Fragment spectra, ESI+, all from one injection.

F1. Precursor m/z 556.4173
71.089/28
113.131/27
209.114/21
219.104/24
237.111/999 C13H17O4+
238.116/172
255.121/704 C13H19O5+
256.125/93
297.135/29
367.248/454 C21H35O5+
368.250/112
409.379/29
410.378/20
427.265/22
479.367/56 C29H51O5+ (C2H7NO2 lost)
Annotation: Ion C31H58NO7+, likely [M+NH4]+ of C31H54O7; structure open. It comes off at 13.3 min.

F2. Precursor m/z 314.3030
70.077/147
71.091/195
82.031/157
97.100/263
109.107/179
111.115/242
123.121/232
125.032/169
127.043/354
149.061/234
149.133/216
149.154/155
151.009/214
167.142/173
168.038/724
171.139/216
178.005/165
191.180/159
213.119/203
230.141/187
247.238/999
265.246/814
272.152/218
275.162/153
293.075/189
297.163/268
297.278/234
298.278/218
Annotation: The ion is C19H40NO2+. A better scan would help confirm this. Some main peaks are unassigned, so the spectrum may be mixed. It comes off at 13.2 min.

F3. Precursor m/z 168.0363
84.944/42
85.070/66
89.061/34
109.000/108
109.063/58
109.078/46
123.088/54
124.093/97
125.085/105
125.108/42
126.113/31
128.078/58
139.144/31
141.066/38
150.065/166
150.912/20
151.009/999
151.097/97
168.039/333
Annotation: Precursor loses NH3 to 151.009. Candidate ion formulas, none certain: C4H7N3NaO3+ (score 0.08, explains 26%). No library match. It comes off at 13.5 min.

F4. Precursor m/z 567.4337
202.122/37
220.134/25
248.127/185 C14H18NO3+
249.131/38
266.137/999 C14H20NO4+
267.140/162
268.145/24
276.123/49 C15H18NO4+
308.151/33
378.263/69 C22H36NO4+
551.444/42
Annotation: Ion C32H59N2O6+, likely [M+NH4]+ of C32H55NO6; structure open. It comes off at 13.2 min.

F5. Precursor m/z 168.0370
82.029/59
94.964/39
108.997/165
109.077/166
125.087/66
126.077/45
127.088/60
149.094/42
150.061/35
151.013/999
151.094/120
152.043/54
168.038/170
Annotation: Candidate ion formulas, none certain: C4H7N3NaO3+ (score 0.09, explains 37%). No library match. It comes off at 13.2 min.

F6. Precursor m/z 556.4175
113.133/32
209.115/42 C12H17O3+
237.112/999 C13H17O4+
238.114/139
239.114/22
255.121/642 C13H19O5+
256.126/99
297.136/27
367.246/393 C21H35O5+
368.252/82
479.374/65 C29H51O5+ (C2H7NO2 lost)
480.374/29
Annotation: Ion C31H58NO7+, likely [M+NH4]+ of C31H54O7; structure open. It comes off at 13.2 min.

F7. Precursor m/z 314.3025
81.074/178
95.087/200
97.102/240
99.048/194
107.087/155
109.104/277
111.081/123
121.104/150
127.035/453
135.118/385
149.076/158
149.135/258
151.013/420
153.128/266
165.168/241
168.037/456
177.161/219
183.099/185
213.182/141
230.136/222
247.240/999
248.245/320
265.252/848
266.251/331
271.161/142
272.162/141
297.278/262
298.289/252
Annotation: The ion is C19H40NO2+. A better scan would help confirm this. Some main peaks are unassigned, so the spectrum may be mixed. It comes off at 13.2 min.

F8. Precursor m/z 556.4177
209.116/31
237.112/999 C13H17O4+
238.116/133
255.122/545 C13H19O5+
256.125/61
297.133/22
367.246/360 C21H35O5+
368.249/81
409.379/31
427.262/22
479.371/66 C29H51O5+ (C2H7NO2 lost)
Annotation: Ion C31H58NO7+, likely [M+NH4]+ of C31H54O7; structure open. It comes off at 13.2 min.

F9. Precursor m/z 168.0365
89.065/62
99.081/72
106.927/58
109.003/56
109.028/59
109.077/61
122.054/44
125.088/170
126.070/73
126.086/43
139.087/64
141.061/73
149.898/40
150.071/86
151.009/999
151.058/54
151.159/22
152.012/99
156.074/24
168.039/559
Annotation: Precursor loses NH3 to 151.009. Formula: undetermined. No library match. It comes off at 13.5 min.

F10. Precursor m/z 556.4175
209.116/40 C12H17O3+
219.105/24
237.111/999 C13H17O4+
237.155/39
238.114/169
239.115/21
255.122/624 C13H19O5+
256.124/100
367.245/445 C21H35O5+
368.250/95
409.383/38
479.371/55 C29H51O5+ (C2H7NO2 lost)
Annotation: Ion C31H58NO7+, likely [M+NH4]+ of C31H54O7; structure open. It comes off at 13.3 min.

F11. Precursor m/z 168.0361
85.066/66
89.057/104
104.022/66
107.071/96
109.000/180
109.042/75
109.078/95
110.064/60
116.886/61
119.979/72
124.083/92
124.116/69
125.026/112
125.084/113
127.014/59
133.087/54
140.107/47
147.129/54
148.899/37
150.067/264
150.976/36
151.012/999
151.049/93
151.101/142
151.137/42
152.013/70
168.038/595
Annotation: Candidate ion formulas, none certain: C4H7N3NaO3+ (score 0.10, explains 33%). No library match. It comes off at 13.3 min.

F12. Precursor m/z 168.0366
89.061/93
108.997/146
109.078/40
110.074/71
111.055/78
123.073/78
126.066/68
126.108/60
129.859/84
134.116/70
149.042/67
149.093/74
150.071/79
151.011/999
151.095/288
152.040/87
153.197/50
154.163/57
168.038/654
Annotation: Precursor loses NH3 to 151.011. Formula: undetermined. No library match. It comes off at 13.4 min.

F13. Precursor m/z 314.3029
82.031/67
83.085/174 C6H11+
95.090/206
97.064/211 C6H9O+
97.103/175 C7H13+
98.072/70
99.045/70 C5H7O2+
107.083/151
109.102/117 C8H13+
111.083/178
111.117/293 C8H15+
121.103/165
123.117/87 C9H15+
124.088/71
127.039/88
135.116/283 C10H15+
149.132/235 C11H17+
163.149/250 C12H19+
167.139/143
168.038/119
171.136/114 C10H19O2+
177.160/230
247.241/732 C18H31+ (CH9NO2 lost)
248.241/92
255.107/93
265.251/999 C18H33O+ (CH7NO lost)
266.253/112
297.277/517 C19H37O2+ (NH3 lost)
Annotation: Ion C19H40NO2+, likely [M+NH4]+ of C19H36O2; structure open. Likely class: Fatty Acyls. It comes off at 13.2 min.

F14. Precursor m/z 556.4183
209.115/40 C12H17O3+
237.111/999 C13H17O4+
238.115/143
255.121/582 C13H19O5+
256.127/97
297.130/22
367.247/368 C21H35O5+
368.252/105
409.383/35
479.376/60 C29H51O5+ (C2H7NO2 lost)
Annotation: Ion C31H58NO7+, likely [M+NH4]+ of C31H54O7; structure open. It comes off at 13.3 min.

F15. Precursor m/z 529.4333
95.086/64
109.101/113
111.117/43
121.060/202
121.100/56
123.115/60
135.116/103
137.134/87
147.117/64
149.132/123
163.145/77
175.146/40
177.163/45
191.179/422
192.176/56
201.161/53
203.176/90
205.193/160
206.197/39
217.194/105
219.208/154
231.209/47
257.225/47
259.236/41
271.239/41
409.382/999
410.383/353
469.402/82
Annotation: Small ions: 137.134 C10H17+, 95.086 C7H11+. Candidate ion formulas, none certain: C33H57N2O3+ (score 0.13, explains 100%). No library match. It comes off at 13.4 min.

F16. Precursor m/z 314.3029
83.086/106 C6H11+
95.085/92 C7H11+
97.066/73 C6H9O+
97.103/147 C7H13+
109.100/108 C8H13+
110.108/72
111.119/200
127.037/214
135.118/230 C10H15+
137.129/132
139.114/115
149.057/91
151.016/88
163.148/161 C12H19+
168.040/139
183.099/112
185.155/73 C11H21O2+
191.182/87
195.169/147
227.201/79 C14H27O2+ (C5H13N lost)
247.240/506 C18H31+ (CH9NO2 lost)
248.253/100
265.252/999 C18H33O+ (CH7NO lost)
266.257/130
271.166/92
272.149/75
297.280/433 C19H37O2+ (NH3 lost)
298.282/125
Annotation: Ion C19H40NO2+, likely [M+NH4]+ of C19H36O2; structure open. Likely class: Fatty Acyls. It comes off at 13.2 min.

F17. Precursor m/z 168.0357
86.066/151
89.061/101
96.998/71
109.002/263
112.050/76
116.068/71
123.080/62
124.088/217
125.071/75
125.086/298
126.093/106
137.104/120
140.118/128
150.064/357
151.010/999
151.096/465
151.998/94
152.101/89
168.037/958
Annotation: Precursor loses NH3 to 151.010. Small ions: 89.061 C4H9O2+. Formula: undetermined. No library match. It comes off at 13.5 min.

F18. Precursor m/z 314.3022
95.086/209 C7H11+
97.102/294 C7H13+
107.088/141
109.101/178 C8H13+
111.117/160 C8H15+
121.101/345 C9H13+
123.116/141 C9H15+
125.099/216
127.035/119
129.089/106 C7H13O2+
135.116/487 C10H15+
139.111/183 C9H15O+
143.112/144
149.063/191
149.134/297 C11H17+
151.012/117
153.129/332 C10H17O+
163.147/178 C12H19+
168.040/331
177.165/112
181.203/101
247.241/999 C18H31+ (CH9NO2 lost)
248.242/95
265.254/974 C18H33O+ (CH7NO lost)
266.257/160
271.161/131
297.277/872 C19H37O2+ (NH3 lost)
298.279/140
Annotation: A weak lead: FA 18:1 methyl ester, C19H36O2, [M+NH4]+. A better scan would help confirm this. It comes off at 13.2 min.

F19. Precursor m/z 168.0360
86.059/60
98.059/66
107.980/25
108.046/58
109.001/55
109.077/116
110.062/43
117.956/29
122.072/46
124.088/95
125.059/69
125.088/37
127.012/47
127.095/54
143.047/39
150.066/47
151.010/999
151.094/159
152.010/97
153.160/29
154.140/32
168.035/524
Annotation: Precursor loses NH3 to 151.010. Formula: undetermined. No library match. It comes off at 13.4 min.

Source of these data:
Source: Euphorbia fiherenensis
MS platform: Maxis II q-TOF
Preparation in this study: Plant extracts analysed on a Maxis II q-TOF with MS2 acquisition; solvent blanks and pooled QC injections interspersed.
Material: trunk
Data set: Various plant parts
Tags: Euphorbia, LC-MS
MassIVE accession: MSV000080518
